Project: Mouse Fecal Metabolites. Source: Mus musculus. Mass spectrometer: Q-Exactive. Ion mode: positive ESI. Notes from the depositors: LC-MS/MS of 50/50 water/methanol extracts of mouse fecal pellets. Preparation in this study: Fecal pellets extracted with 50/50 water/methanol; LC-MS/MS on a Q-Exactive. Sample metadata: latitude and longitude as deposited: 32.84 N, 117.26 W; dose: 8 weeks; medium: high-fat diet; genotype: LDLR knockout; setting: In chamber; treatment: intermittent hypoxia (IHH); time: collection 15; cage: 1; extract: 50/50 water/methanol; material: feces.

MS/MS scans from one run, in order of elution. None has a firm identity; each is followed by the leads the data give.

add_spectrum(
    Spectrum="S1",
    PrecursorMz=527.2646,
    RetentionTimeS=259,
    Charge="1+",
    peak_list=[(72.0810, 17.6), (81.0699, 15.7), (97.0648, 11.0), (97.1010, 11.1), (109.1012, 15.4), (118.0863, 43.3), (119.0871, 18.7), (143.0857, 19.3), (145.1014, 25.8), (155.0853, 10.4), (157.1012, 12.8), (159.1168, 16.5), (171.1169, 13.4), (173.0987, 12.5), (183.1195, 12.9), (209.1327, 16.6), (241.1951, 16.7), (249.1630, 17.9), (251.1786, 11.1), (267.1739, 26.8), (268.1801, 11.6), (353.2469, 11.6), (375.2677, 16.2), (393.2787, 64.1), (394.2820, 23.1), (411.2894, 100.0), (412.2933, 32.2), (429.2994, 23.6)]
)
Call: Likely formula C27H42O8S ([M+H]+, ion C27H43O8S+).

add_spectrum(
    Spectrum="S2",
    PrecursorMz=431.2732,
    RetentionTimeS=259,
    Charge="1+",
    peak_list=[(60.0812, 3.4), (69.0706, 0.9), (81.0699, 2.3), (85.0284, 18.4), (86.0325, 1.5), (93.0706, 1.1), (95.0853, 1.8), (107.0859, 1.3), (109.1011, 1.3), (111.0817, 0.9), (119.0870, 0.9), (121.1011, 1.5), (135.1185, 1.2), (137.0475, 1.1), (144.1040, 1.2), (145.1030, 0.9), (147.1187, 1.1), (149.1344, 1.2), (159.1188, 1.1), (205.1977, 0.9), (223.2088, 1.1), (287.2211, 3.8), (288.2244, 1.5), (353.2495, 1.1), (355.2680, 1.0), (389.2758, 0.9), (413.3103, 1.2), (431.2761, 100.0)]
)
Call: By mass alone: 121.1011 C9H13+, 109.1011 C8H13+, 107.0859 C8H11+, 95.0853 C7H11+, 93.0706 C7H9+, 85.0284 C4H5O2+, 81.0699 C6H9+, 60.0812 C3H10N+. Often a marker: 85.0284 (the acylcarnitine marker); isomers are possible.

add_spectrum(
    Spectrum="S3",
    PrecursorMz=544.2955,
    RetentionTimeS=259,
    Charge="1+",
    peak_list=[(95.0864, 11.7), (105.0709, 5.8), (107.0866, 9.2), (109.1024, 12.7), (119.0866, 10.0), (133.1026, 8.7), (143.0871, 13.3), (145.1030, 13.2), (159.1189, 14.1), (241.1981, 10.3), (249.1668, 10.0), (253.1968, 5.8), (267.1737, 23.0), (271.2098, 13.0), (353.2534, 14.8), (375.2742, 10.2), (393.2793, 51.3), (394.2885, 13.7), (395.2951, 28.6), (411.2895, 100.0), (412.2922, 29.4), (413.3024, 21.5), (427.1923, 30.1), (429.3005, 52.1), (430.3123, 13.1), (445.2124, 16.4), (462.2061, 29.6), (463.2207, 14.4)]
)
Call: By mass alone: 95.0864 C7H11+.

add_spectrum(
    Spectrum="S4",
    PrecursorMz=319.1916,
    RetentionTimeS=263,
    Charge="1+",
    peak_list=[(81.0699, 3.4), (93.0698, 5.7, "C7H9+"), (95.0856, 4.0), (97.1022, 3.5), (107.0855, 4.7, "C8H11+"), (109.1012, 5.3, "C8H13+"), (121.1013, 4.3, "C9H13+ loss of C10H14O4"), (125.0963, 7.3, "C8H13O+ loss of C11H14O3"), (137.0963, 5.6, "C9H13O+ loss of C10H14O3"), (149.0961, 12.3, "C10H13O+ loss of C9H14O3"), (165.0910, 100.0, "C10H13O2+ loss of C9H14O2"), (166.0945, 13.8), (175.1142, 3.6), (177.0911, 11.2, "C11H13O2+ loss of C8H14O2"), (187.1482, 4.9, "C14H19+ loss of C5H8O4"), (189.0910, 10.4, "C12H13O2+ loss of C7H14O2"), (191.1097, 4.2), (203.1069, 27.3, "C13H15O2+ loss of C6H12O2"), (204.1105, 4.8), (205.1225, 3.9), (255.1752, 5.6, "C18H23O+ loss of CH2O2 + H2O"), (273.1497, 4.2, "C17H21O3+ loss of C2H6O"), (273.1888, 5.7), (283.1686, 20.6, "C19H23O2+ loss of 2 H2O"), (284.1719, 5.7), (301.1795, 24.3, "C19H25O3+ loss of H2O"), (302.1825, 6.6), (319.1914, 10.6, "C19H27O4+ precursor")]
)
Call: Likely formula C19H26O4 ([M+H]+, ion C19H27O4+).
Chance of each structure for C19H26O4 [M+H]+: Cc1c(C)c2c(c(C)c1O)C=CC(C)(CCCC(C)C(=O)O)O2 (in silico) (12%); other (88%)

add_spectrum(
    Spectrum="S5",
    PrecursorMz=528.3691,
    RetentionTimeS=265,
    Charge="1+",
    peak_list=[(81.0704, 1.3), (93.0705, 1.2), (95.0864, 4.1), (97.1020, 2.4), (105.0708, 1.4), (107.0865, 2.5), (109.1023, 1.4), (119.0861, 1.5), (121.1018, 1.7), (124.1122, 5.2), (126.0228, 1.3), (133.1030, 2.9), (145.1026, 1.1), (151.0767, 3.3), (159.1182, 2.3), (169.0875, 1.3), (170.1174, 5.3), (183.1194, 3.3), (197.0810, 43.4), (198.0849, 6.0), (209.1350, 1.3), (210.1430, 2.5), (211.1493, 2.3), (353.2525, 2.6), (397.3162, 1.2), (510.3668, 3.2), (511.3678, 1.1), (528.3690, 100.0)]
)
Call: By mass alone: 124.1122 C8H14N+, 97.1020 C7H13+, 95.0864 C7H11+.

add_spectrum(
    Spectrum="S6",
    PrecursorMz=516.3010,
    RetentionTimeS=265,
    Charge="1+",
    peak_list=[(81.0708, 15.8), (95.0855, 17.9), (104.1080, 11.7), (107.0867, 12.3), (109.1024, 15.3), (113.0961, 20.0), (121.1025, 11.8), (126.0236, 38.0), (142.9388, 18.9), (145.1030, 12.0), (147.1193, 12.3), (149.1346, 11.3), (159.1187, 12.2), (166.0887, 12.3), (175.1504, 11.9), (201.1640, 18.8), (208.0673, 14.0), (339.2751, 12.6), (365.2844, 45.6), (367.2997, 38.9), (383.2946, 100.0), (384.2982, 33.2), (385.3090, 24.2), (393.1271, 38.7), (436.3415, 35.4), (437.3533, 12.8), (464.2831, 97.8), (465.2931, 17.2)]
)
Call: The ion is C26H46NO7S+. This scan alone may not settle the call.

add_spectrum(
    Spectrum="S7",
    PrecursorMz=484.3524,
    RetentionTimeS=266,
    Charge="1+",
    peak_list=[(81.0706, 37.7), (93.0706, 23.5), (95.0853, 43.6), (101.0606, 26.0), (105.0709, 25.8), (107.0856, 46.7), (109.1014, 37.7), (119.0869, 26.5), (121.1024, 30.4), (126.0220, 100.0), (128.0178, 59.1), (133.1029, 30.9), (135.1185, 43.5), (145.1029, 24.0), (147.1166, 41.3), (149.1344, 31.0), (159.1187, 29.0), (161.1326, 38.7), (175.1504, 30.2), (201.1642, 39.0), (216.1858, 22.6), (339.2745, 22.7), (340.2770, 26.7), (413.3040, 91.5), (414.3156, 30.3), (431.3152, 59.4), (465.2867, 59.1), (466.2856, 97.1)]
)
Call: By mass alone: 161.1326 C12H17+, 147.1166 C11H15+, 109.1014 C8H13+, 107.0856 C8H11+, 95.0853 C7H11+, 93.0706 C7H9+, 81.0706 C6H9+.

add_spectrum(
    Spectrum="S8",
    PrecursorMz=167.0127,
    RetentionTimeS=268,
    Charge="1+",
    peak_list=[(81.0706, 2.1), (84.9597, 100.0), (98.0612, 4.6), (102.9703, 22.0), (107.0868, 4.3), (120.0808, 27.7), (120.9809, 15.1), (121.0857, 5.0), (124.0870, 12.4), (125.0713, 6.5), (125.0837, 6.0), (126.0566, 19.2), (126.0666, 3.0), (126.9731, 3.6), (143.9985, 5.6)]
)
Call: Likely calcium adduct ion: CaC5H7N2O2+. This scan alone may not settle the call.

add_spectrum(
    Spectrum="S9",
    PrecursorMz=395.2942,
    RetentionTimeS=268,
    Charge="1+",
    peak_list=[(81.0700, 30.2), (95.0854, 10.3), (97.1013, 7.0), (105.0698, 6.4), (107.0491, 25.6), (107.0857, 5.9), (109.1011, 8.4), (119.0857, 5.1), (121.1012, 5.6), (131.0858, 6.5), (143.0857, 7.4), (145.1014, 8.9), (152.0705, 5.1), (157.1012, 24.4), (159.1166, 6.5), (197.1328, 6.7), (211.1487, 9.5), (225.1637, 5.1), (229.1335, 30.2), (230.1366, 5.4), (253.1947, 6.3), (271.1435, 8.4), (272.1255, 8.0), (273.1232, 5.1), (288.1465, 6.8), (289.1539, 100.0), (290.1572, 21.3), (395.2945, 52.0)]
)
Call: The ion is C27H39O2+.

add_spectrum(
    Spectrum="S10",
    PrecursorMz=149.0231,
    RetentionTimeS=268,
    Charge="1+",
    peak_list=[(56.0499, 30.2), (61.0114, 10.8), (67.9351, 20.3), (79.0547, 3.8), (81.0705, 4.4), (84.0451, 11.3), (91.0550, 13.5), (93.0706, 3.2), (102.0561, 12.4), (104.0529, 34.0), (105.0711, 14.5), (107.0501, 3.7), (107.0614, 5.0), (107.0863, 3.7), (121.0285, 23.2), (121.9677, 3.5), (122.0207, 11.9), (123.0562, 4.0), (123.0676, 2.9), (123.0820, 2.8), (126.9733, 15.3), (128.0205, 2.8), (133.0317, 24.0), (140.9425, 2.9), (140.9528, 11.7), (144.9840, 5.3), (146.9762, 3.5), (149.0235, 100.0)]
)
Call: Ion formula probably C8H5O3+. Much of the strong signal is not assigned to this ion.

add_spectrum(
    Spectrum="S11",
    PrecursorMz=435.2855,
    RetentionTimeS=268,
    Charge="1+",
    peak_list=[(57.0707, 5.4, "C4H9+"), (60.0452, 5.8, "C2H6NO+"), (67.0548, 5.9, "C5H7+"), (69.0705, 10.8, "C5H9+"), (81.0708, 18.5, "C6H9+"), (83.0864, 11.9, "C6H11+"), (95.0855, 20.7, "C7H11+"), (97.1020, 13.1, "C7H13+"), (107.0867, 16.9), (109.1025, 16.7), (121.0398, 21.7, "C6H5N2O+"), (121.1025, 13.0), (125.0973, 6.7), (133.1025, 5.9), (135.1182, 5.4), (139.0505, 100.0, "C6H7N2O2+"), (145.1028, 6.5), (147.1186, 6.4), (149.0978, 5.4), (155.0724, 6.7), (161.1337, 6.3), (365.3246, 13.1), (383.3374, 9.6), (400.3294, 12.5), (416.3319, 11.6), (417.2831, 12.9), (417.3406, 6.0), (435.2861, 81.1, "C24H39N2O5+ precursor")]
)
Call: Likely formula C24H38N2O5 ([M+H]+, ion C24H39N2O5+). This scan alone may not settle the call.

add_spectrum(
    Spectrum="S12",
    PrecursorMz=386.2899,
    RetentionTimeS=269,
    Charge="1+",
    peak_list=[(55.0546, 3.9, "C4H7+"), (60.0812, 19.7, "C3H10N+"), (67.0545, 11.6, "C5H7+"), (69.0701, 4.2, "C5H9+"), (81.0700, 17.6, "C6H9+"), (82.0733, 1.3), (83.0856, 23.3, "C6H11+"), (84.0888, 1.6), (85.0284, 16.8, "C4H5O2+"), (95.0855, 62.5, "C7H11+"), (96.0888, 5.2), (97.1011, 7.4, "C7H13+"), (109.1012, 56.3, "C8H13+"), (110.1045, 5.4), (121.1014, 1.5), (123.1168, 10.2, "C9H15+"), (144.1020, 5.1, "C7H14NO2+"), (145.0496, 3.5, "C6H9O4+"), (165.1637, 18.9, "C12H21+"), (166.1670, 2.5), (183.1744, 25.1, "C12H23O+"), (184.1778, 3.8), (189.1639, 1.3), (263.1997, 2.0), (327.2157, 4.3, "C18H31O5+ loss of C3H9N"), (328.2191, 1.5), (367.2991, 1.3), (386.2899, 100.0, "C21H40NO5+ precursor")]
)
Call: Likely formula C21H39NO5 ([M+H]+, ion C21H40NO5+).

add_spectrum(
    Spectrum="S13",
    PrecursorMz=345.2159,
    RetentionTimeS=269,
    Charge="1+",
    peak_list=[(81.0703, 4.3, "C6H9+"), (93.0702, 3.6), (95.0862, 3.9, "C7H11+"), (109.1017, 6.2, "C8H13+"), (121.1020, 3.3), (133.1029, 4.1), (145.1028, 3.8), (146.0602, 22.8, "C9H8NO+ loss of C11H21NO2"), (147.0552, 22.5, "C8H7N2O+ loss of C12H22O2"), (161.0725, 4.1), (172.0414, 4.1), (177.1293, 3.4), (180.1047, 10.8), (205.0633, 4.0), (206.0714, 13.4), (207.0772, 3.7), (216.0684, 3.3), (219.0762, 16.6, "C11H11N2O3+ loss of C9H18"), (228.0746, 8.9), (243.0983, 3.7), (255.2097, 18.9, "C19H27+ loss of CH2N2O3"), (256.2163, 4.6), (273.2237, 4.8), (283.1718, 3.1), (284.1998, 30.2, "C19H26NO+ loss of CH3NO2"), (285.1957, 92.3, "C18H25N2O+ loss of C2H4O2"), (286.1981, 24.5), (345.2170, 100.0, "C20H29N2O3+ precursor")]
)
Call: Likely formula C20H28N2O3 ([M+H]+, ion C20H29N2O3+).

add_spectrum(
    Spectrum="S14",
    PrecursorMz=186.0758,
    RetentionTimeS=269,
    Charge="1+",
    peak_list=[(55.9349, 16.1), (57.0706, 4.1, "C4H9+ loss of C4H3NO4"), (60.0452, 3.5), (67.0549, 3.6), (70.0660, 8.0, "C4H8N+ loss of C4H4O4"), (81.0706, 8.2, "C6H9+ loss of C2H3NO4"), (83.0856, 16.1, "C6H11+ loss of C2HNO4"), (84.0445, 42.2, "C4H6NO+ loss of C4H6O3"), (84.9603, 6.7), (85.0291, 7.8, "C4H5O2+ loss of C4H7NO2"), (88.0216, 69.8), (90.9482, 3.5), (98.0609, 10.3, "C5H8NO+ loss of C3H4O3"), (105.9356, 8.5), (114.0561, 7.2), (123.9469, 9.7), (124.0396, 13.0, "C6H6NO2+ loss of C2H6O2"), (126.0551, 100.0, "C6H8NO2+ loss of C2H4O2"), (127.0602, 7.8), (128.9513, 4.4), (135.9466, 3.7), (140.0726, 3.4), (144.0656, 23.7, "C6H10NO3+ loss of C2H2O"), (146.9634, 6.6), (163.9406, 12.9), (168.0676, 8.4), (181.9540, 11.8), (186.0769, 12.7, "C8H12NO4+ precursor")]
)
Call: The ion is C8H12NO4+. This scan alone may not settle the call.

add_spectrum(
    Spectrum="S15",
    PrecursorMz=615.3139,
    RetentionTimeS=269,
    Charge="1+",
    peak_list=[(59.0496, 2.6), (146.0578, 11.6, "C7H9NNaO+"), (147.0658, 2.2), (184.0734, 2.4), (188.0683, 4.0), (190.0839, 4.7, "C9H13NNaO2+"), (202.0841, 80.3, "C10H13NNaO2+"), (203.0875, 8.0), (281.1616, 3.8), (313.1514, 100.0), (314.1545, 17.4), (325.1517, 34.6), (326.1548, 7.4), (490.2325, 2.8), (615.3152, 10.2, "C33H44N4NaO6+ precursor")]
)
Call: Likely Urobilinogen, CCC1=C(C)C(Cc2[nH]c(Cc3[nH]c(CC4NC(=O)C(C)=C4CC)c(C)c3CCC(=O)O)c(CCC(=O)O)c2C)NC1=O (C33H44N4O6, [M+Na]+). Likely class: Tetrapyrroles and derivatives.
Chance of each structure for C33H44N4O6 [M+Na]+: Urobilinogen, CCC1=C(C)C(Cc2[nH]c(Cc3[nH]c(CC4NC(=O)C(C)=C4CC)c(C)c3CCC(=O)O)c(CCC(=O)O)c2C)NC1=O (73%); CCC1=C(C)C(Cc2[nH]c(Cc3[nH]c(CC4NC(=O)C(CC)=C4C)c(C)c3CCC(=O)O)c(CCC(=O)O)c2C)NC1=O (8%); other (19%)

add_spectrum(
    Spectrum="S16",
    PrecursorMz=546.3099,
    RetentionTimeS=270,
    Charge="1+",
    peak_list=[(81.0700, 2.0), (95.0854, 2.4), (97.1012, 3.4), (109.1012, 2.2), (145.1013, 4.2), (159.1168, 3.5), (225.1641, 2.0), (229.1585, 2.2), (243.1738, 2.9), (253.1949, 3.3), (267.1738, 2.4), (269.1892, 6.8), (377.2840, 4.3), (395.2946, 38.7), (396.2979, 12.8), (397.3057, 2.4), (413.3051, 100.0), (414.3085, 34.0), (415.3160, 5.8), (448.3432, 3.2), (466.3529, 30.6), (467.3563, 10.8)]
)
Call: Ion formula probably C27H48NO8S+. This scan alone may not settle the call.

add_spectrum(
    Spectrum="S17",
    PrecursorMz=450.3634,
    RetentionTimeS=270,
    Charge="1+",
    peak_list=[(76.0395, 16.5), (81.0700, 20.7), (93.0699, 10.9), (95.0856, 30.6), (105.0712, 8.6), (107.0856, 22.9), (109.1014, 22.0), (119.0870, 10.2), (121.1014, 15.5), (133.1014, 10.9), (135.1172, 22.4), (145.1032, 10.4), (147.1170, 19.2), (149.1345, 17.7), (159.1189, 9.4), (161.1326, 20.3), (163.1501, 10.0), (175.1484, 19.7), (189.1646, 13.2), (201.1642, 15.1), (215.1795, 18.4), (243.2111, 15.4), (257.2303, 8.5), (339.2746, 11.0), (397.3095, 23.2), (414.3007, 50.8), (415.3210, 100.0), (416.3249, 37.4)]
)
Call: By mass alone: 161.1326 C12H17+, 147.1170 C11H15+, 135.1172 C10H15+, 133.1014 C10H13+, 121.1014 C9H13+, 109.1014 C8H13+, 107.0856 C8H11+, 95.0856 C7H11+, 93.0699 C7H9+, 81.0700 C6H9+, 76.0395 C2H6NO2+.

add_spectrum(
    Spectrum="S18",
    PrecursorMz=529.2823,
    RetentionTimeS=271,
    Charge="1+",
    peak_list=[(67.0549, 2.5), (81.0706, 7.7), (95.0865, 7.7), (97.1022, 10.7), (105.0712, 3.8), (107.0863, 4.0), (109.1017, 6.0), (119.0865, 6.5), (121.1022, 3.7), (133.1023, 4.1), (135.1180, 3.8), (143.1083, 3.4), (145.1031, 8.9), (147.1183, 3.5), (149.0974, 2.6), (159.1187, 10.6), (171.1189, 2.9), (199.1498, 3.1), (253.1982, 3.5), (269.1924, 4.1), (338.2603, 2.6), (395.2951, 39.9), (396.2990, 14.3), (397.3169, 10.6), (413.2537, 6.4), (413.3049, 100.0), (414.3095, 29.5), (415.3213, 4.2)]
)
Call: The ion is C27H45O8S+. This ion alone may not settle the call.

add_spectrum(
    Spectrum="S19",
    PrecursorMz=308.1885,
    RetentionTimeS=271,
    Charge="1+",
    peak_list=[(57.0703, 11.4, "C4H9+"), (67.0546, 2.8), (71.0858, 7.1, "C5H11+"), (81.0699, 5.4, "C6H9+"), (83.0857, 3.3), (85.1013, 5.7, "C6H13+"), (93.0709, 2.0), (95.0856, 11.0, "C7H11+"), (97.1024, 2.6), (108.0117, 3.3), (109.1013, 6.9, "C8H13+ loss of C6H17NO4S"), (121.0300, 2.6), (123.1186, 2.0), (126.0221, 100.0, "C2H8NO3S+ loss of C12H22O"), (127.0263, 2.8), (128.0195, 2.6), (183.1772, 3.0)]
)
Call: Likely formula C14H29NO4S ([M+H]+, ion C14H30NO4S+). Likely class: Fatty Acyls.
Chance of each structure for C14H29NO4S [M+H]+: Tau-C12:0, CCCCCCCCCCCC(=O)NCCS(=O)(=O)O (20%); other (80%)
